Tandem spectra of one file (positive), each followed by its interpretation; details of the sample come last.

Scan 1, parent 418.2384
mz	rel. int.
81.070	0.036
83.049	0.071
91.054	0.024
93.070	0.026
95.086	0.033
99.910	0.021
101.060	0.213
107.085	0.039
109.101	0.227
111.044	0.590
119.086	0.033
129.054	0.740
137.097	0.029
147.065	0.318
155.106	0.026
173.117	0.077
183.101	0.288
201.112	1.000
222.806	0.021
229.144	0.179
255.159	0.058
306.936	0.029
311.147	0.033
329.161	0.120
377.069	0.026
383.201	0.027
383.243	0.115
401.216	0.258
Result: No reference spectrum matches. Formula candidates: C24H33FNO4+ (87% of fragment height). Small ions: 173.117 C9H17O3+, 129.054 C6H9O3+, 111.044 C6H7O2+, 109.101 C8H13+, 101.060 C5H9O2+, 83.049 C5H7O+. tR 303 s.

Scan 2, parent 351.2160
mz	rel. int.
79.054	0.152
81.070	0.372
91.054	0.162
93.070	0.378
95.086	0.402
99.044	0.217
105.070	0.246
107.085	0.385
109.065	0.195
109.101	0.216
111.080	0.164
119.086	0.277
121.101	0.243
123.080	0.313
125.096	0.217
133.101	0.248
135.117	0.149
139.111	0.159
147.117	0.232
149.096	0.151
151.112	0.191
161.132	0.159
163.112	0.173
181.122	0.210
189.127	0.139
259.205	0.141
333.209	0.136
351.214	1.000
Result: Tentative composition C18H32NaO5+. (p = 0.58). tR 299 s.
Peaks:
  351.214: C18H32NaO5+ (precursor)
  259.205: C18H27O+ loss of H5NaO4
  189.127: C13H17O+ loss of C5H15NaO4
  181.122: C11H17O2+ loss of C7H15NaO3
  163.112: C11H15O+ loss of C7H17NaO4
  161.132: C12H17+ loss of C6H15NaO5
  151.112: C10H15O+
  149.096: C10H13O+
  147.117: C11H15+
  139.111: C9H15O+
  135.117: C10H15+
  133.101: C10H13+
  125.096: C8H13O+
  123.080: C8H11O+
  121.101: C9H13+
  119.086: C9H11+
  111.080: C7H11O+
  109.101: C8H13+
  109.065: C7H9O+
  107.085: C8H11+
  105.070: C8H9+
  99.044: C5H7O2+
  95.086: C7H11+
  93.070: C7H9+
  91.054: C7H7+
  81.070: C6H9+
  79.054: C6H7+

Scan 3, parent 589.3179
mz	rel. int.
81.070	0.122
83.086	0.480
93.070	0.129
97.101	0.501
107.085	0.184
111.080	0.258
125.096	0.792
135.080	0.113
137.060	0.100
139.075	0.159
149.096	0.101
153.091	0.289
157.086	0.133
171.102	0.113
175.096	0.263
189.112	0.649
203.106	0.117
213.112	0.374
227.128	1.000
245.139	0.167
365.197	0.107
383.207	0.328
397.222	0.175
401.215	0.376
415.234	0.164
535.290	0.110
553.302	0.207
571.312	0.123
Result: Tentative composition C29H49O12+. tR 303 s.
Peaks:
  571.312: C29H47O11+ loss of H2O
  553.302: C29H45O10+ loss of 2 H2O
  535.290: C29H43O9+ loss of 3 H2O
  401.215: C20H33O8+ loss of C9H16O4
  397.222: C21H33O7+ loss of C8H16O5
  383.207: C20H31O7+
  365.197: C20H29O6+
  245.139: C12H21O5+
  227.128: C12H19O4+
  213.112: C11H17O4+
  203.106: C13H15O2+
  189.112: C9H17O4+
  175.096: C8H15O4+
  171.102: C9H15O3+
  157.086: C8H13O3+
  153.091: C9H13O2+
  149.096: C10H13O+
  139.075: C8H11O2+
  137.060: C8H9O2+
  135.080: C9H11O+
  125.096: C8H13O+
  111.080: C7H11O+
  107.085: C8H11+
  97.101: C7H13+
  93.070: C7H9+
  83.086: C6H11+
  81.070: C6H9+

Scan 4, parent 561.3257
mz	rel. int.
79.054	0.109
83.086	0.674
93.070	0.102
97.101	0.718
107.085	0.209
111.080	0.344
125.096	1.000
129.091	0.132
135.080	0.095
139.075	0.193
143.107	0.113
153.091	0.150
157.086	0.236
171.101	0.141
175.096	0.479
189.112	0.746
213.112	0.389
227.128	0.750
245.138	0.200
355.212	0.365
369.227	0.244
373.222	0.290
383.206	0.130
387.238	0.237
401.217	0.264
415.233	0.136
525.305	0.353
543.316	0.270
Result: Tentative composition C28H49O11+. tR 295 s.
Peaks:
  543.316: C28H47O10+ loss of H2O
  525.305: C28H45O9+ loss of 2 H2O
  415.233: C21H35O8+ loss of C7H14O3
  401.217: C20H33O8+ loss of C8H16O3
  387.238: C20H35O7+ loss of C8H14O4
  383.206: C20H31O7+ loss of C8H18O4
  373.222: C19H33O7+ loss of C9H16O4
  369.227: C20H33O6+ loss of C8H16O5
  355.212: C19H31O6+
  245.138: C12H21O5+
  227.128: C12H19O4+
  213.112: C11H17O4+
  189.112: C9H17O4+
  175.096: C8H15O4+
  171.101: C9H15O3+
  157.086: C8H13O3+
  153.091: C9H13O2+
  143.107: C8H15O2+
  139.075: C8H11O2+
  135.080: C9H11O+
  129.091: C7H13O2+
  125.096: C8H13O+
  111.080: C7H11O+
  107.085: C8H11+
  97.101: C7H13+
  93.070: C7H9+
  83.086: C6H11+
  79.054: C6H7+

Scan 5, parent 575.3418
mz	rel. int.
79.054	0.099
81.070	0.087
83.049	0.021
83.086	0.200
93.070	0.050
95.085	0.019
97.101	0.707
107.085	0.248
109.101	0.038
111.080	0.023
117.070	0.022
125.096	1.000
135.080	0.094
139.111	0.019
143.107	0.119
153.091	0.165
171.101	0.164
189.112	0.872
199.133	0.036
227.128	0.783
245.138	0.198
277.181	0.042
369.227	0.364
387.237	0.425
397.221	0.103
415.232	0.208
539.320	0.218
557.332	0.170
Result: Tentative composition C29H51O11+. tR 307 s.
Peaks:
  557.332: C29H49O10+ loss of H2O
  539.320: C29H47O9+ loss of 2 H2O
  415.232: C21H35O8+ loss of C8H16O3
  397.221: C21H33O7+ loss of C8H18O4
  387.237: C20H35O7+ loss of C9H16O4
  369.227: C20H33O6+
  245.138: C12H21O5+
  227.128: C12H19O4+
  189.112: C9H17O4+
  171.101: C9H15O3+
  153.091: C9H13O2+
  143.107: C8H15O2+
  135.080: C9H11O+
  125.096: C8H13O+
  107.085: C8H11+
  97.101: C7H13+
  93.070: C7H9+
  83.086: C6H11+
  81.070: C6H9+
  79.054: C6H7+

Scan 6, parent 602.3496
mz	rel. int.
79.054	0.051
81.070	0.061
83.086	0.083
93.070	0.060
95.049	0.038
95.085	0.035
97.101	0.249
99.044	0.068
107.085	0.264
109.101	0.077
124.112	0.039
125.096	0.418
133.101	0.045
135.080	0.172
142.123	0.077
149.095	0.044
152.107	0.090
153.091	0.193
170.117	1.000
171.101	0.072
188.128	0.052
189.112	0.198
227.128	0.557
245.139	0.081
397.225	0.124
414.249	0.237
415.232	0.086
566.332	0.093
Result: Tentative composition C30H52NO11+. (p = 0.67). tR 294 s.
Peaks:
  566.332: C30H48NO9+ loss of 2 H2O
  415.232: C21H35O8+ loss of C9H17NO3
  414.249: C21H36NO7+ loss of C9H16O4
  245.139: C12H21O5+
  227.128: C12H19O4+
  189.112: C9H17O4+
  188.128: C9H18NO3+
  171.101: C9H15O3+
  170.117: C9H16NO2+
  153.091: C9H13O2+
  152.107: C9H14NO+
  149.095: C10H13O+
  142.123: C8H16NO+
  135.080: C9H11O+
  133.101: C10H13+
  125.096: C8H13O+
  109.101: C8H13+
  107.085: C8H11+
  99.044: C5H7O2+
  97.101: C7H13+
  93.070: C7H9+
  83.086: C6H11+
  81.070: C6H9+
  79.054: C6H7+

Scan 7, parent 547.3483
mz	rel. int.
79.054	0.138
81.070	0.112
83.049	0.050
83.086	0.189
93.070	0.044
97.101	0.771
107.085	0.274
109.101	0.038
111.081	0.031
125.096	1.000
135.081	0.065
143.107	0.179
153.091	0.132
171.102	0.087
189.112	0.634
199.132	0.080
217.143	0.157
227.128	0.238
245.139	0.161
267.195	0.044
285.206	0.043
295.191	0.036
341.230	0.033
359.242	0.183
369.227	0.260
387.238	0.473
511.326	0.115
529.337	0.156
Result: Ion C28H51O10+, likely [M+H]+ of C28H50O10; structure open. (p = 0.84). tR 301 s.
Peaks:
  529.337: C28H49O9+ loss of H2O
  511.326: C28H47O8+ loss of 2 H2O
  387.238: C20H35O7+ loss of C8H16O3
  369.227: C20H33O6+ loss of C8H18O4
  359.242: C19H35O6+ loss of C9H16O4
  285.206: C16H29O4+
  267.195: C16H27O3+
  245.139: C12H21O5+
  227.128: C12H19O4+
  217.143: C11H21O4+
  199.132: C11H19O3+
  189.112: C9H17O4+
  171.102: C9H15O3+
  153.091: C9H13O2+
  143.107: C8H15O2+
  135.081: C9H11O+
  125.096: C8H13O+
  107.085: C8H11+
  97.101: C7H13+
  93.070: C7H9+
  83.086: C6H11+
  83.049: C5H7O+
  81.070: C6H9+
  79.054: C6H7+

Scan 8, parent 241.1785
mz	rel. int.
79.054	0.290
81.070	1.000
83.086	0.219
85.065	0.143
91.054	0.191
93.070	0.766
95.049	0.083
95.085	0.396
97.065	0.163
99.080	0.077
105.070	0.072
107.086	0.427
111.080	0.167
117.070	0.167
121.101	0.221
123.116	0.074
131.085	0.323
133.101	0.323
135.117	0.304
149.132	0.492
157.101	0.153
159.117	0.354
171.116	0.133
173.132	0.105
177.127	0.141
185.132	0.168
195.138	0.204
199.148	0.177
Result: Tentatively the lipid FA 12:2;O ethyl ester (C14H24O3, [M+H]+). (p = 0.58). tR 305 s.
Peaks:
  195.138: C12H19O2+ loss of C2H6O
  177.127: C12H17O+ loss of C2H8O2
  173.132: C13H17+ loss of CH8O3
  171.116: C13H15+ loss of CH10O3
  159.117: C12H15+ loss of C2H10O3
  157.101: C12H13+ loss of C2H12O3
  149.132: C11H17+ loss of C3H8O3
  135.117: C10H15+ loss of C4H10O3
  131.085: C10H11+ loss of C4H14O3
  123.116: C9H15+ loss of C5H10O3
  121.101: C9H13+ loss of C5H12O3
  117.070: C9H9+ loss of C5H16O3
  111.080: C7H11O+ loss of C7H14O2
  107.086: C8H11+ loss of C6H14O3
  105.070: C8H9+ loss of C6H16O3
  99.080: C6H11O+ loss of C8H14O2
  97.065: C6H9O+ loss of C8H16O2
  95.085: C7H11+ loss of C7H14O3
  95.049: C6H7O+ loss of C8H18O2
  93.070: C7H9+ loss of C7H16O3
  91.054: C7H7+ loss of C7H18O3
  85.065: C5H9O+ loss of C9H16O2
  83.086: C6H11+ loss of C8H14O3
  81.070: C6H9+ loss of C8H16O3
  79.054: C6H7+ loss of C8H18O3

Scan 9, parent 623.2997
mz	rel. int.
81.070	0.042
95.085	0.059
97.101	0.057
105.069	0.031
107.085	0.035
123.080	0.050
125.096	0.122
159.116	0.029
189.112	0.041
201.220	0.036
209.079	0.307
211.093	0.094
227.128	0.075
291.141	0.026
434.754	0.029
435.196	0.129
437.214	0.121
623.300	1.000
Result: Tentative composition C30H48NaO12+. (p = 0.58). tR 306 s.
Peaks:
  623.300: C30H48NaO12+ (precursor)
  437.214: C21H34NaO8+ loss of C9H14O4
  291.141: C11H24NaO7+
  227.128: C12H19O4+
  211.093: C9H16NaO4+
  209.079: C9H14NaO4+
  201.220: C13H29O+
  189.112: C9H17O4+
  159.116: C12H15+
  125.096: C8H13O+
  123.080: C8H11O+
  107.085: C8H11+
  105.069: C8H9+
  97.101: C7H13+
  95.085: C7H11+
  81.070: C6H9+

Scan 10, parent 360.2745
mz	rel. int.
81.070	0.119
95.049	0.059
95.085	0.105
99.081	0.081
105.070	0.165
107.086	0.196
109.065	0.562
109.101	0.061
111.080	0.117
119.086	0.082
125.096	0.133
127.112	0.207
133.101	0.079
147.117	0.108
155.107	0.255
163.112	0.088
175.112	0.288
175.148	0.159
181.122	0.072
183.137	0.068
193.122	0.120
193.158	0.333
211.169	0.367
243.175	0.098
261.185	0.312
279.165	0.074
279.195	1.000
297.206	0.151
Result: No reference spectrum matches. Formula candidates: C19H38NO5+ (100% of fragment height). Assuming C19H38NO5+: fragment formulas: 297.206 C17H29O4+, 279.195 C17H27O3+, 261.185 C17H25O2+, 243.175 C17H23O+, 211.169 C13H23O2+, 193.158 C13H21O+, 193.122 C12H17O2+, 183.137 C11H19O2+, 181.122 C11H17O2+, 175.148 C13H19+, 175.112 C12H15O+, 163.112 C11H15O+, 155.107 C9H15O2+, 147.117 C11H15+, 133.101 C10H13+, 127.112 C8H15O+, 125.096 C8H13O+, 119.086 C9H11+, 111.080 C7H11O+, 109.101 C8H13+, 109.065 C7H9O+, 107.086 C8H11+, 105.070 C8H9+, 99.081 C6H11O+, 95.085 C7H11+, 95.049 C6H7O+, 81.070 C6H9+. tR 294 s.

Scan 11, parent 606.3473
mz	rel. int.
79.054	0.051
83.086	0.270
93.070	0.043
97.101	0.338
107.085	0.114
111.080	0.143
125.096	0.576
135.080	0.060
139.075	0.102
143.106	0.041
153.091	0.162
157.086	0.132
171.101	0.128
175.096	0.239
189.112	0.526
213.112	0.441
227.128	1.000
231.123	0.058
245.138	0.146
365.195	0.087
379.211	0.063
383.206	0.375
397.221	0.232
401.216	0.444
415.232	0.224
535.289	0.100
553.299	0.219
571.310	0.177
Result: Tentative composition C29H52NO12+. tR 302 s.
Peaks:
  571.310: C29H47O11+ loss of H2O + NH3
  553.299: C29H45O10+ loss of 2 H2O + NH3
  535.289: C29H43O9+ loss of H9NO3
  415.232: C21H35O8+ loss of C8H17NO4
  401.216: C20H33O8+
  397.221: C21H33O7+
  383.206: C20H31O7+
  245.138: C12H21O5+
  231.123: C11H19O5+
  227.128: C12H19O4+
  213.112: C11H17O4+
  189.112: C9H17O4+
  175.096: C8H15O4+
  171.101: C9H15O3+
  157.086: C8H13O3+
  153.091: C9H13O2+
  143.106: C8H15O2+
  139.075: C8H11O2+
  135.080: C9H11O+
  125.096: C8H13O+
  111.080: C7H11O+
  107.085: C8H11+
  97.101: C7H13+
  93.070: C7H9+
  83.086: C6H11+
  79.054: C6H7+

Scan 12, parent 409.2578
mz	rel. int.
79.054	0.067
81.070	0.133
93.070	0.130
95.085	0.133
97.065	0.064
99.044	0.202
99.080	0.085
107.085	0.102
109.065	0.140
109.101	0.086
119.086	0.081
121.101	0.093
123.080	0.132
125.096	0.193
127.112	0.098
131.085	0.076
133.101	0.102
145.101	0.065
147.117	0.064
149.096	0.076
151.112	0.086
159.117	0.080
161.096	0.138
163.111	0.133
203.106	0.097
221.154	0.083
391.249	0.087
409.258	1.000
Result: Composition C23H37O6+; not identified further. A better scan would help confirm this. (p = 0.92). tR 301 s.
Peaks:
  409.258: C23H37O6+ (precursor)
  391.249: C23H35O5+ loss of H2O
  221.154: C14H21O2+ loss of C9H16O4
  203.106: C13H15O2+
  163.111: C11H15O+
  161.096: C11H13O+
  159.117: C12H15+
  151.112: C10H15O+
  149.096: C10H13O+
  147.117: C11H15+
  145.101: C11H13+
  133.101: C10H13+
  131.085: C10H11+
  127.112: C8H15O+
  125.096: C8H13O+
  123.080: C8H11O+
  121.101: C9H13+
  119.086: C9H11+
  109.101: C8H13+
  109.065: C7H9O+
  107.085: C8H11+
  99.080: C6H11O+
  99.044: C5H7O2+
  97.065: C6H9O+
  95.085: C7H11+
  93.070: C7H9+
  81.070: C6H9+
  79.054: C6H7+

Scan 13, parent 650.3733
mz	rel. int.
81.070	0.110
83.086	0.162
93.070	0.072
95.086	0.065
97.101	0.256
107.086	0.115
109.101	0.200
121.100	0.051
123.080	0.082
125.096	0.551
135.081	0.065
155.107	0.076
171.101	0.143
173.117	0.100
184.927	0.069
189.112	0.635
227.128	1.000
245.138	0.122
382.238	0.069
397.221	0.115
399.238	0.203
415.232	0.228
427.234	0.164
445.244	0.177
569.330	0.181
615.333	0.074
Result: Tentative composition C31H56NO13+. tR 300 s.
Peaks:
  569.330: C30H49O10+ loss of CH7NO3
  445.244: C22H37O9+
  427.234: C22H35O8+
  415.232: C21H35O8+
  399.238: C21H35O7+
  397.221: C21H33O7+
  245.138: C12H21O5+
  227.128: C12H19O4+
  189.112: C9H17O4+
  173.117: C9H17O3+
  171.101: C9H15O3+
  155.107: C9H15O2+
  135.081: C9H11O+
  125.096: C8H13O+
  123.080: C8H11O+
  109.101: C8H13+
  107.086: C8H11+
  97.101: C7H13+
  95.086: C7H11+
  93.070: C7H9+
  83.086: C6H11+
  81.070: C6H9+

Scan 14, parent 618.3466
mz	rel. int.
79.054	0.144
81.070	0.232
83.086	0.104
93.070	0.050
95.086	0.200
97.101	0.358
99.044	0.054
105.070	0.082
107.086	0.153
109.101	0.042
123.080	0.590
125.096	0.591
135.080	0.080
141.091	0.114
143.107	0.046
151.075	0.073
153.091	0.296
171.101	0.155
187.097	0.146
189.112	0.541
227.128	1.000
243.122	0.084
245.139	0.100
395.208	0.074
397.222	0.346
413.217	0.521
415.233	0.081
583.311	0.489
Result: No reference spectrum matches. Formula candidates: C30H52NO12+ (100% of fragment height). Neutral losses: H2O + NH3 to 583.311. Small ions: 171.101 C9H15O3+, 141.091 C8H13O2+, 125.096 C8H13O+, 123.080 C8H11O+, 107.086 C8H11+, 105.070 C8H9+, 99.044 C5H7O2+, 97.101 C7H13+, 95.086 C7H11+, 93.070 C7H9+, 83.086 C6H11+, 81.070 C6H9+, 79.054 C6H7+. tR 306 s.

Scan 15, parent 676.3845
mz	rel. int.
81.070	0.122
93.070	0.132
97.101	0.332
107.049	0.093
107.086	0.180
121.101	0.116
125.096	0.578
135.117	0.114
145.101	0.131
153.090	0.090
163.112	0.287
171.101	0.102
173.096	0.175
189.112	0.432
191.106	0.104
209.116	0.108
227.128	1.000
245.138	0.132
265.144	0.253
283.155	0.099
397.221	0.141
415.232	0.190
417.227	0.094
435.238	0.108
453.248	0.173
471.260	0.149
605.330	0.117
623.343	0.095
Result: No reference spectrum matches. Formula candidates: C40H54NO8+ (96% of fragment height). Small ions: 171.101 C9H15O3+, 163.112 C11H15O+, 145.101 C11H13+, 135.117 C10H15+, 125.096 C8H13O+, 121.101 C9H13+, 107.086 C8H11+, 107.049 C7H7O+, 97.101 C7H13+, 93.070 C7H9+, 81.070 C6H9+. tR 305 s.

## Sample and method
Organism listed for the study: Homo sapiens
Mass spectrometer: Q Exactive
Preparation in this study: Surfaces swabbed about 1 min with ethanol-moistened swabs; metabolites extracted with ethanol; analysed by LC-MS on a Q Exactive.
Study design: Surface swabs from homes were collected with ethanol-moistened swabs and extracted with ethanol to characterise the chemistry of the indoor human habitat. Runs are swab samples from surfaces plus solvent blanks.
This injection: extract: ethanol; setting: house; material: surface swab
Project: Homechem LCMS data
Tags: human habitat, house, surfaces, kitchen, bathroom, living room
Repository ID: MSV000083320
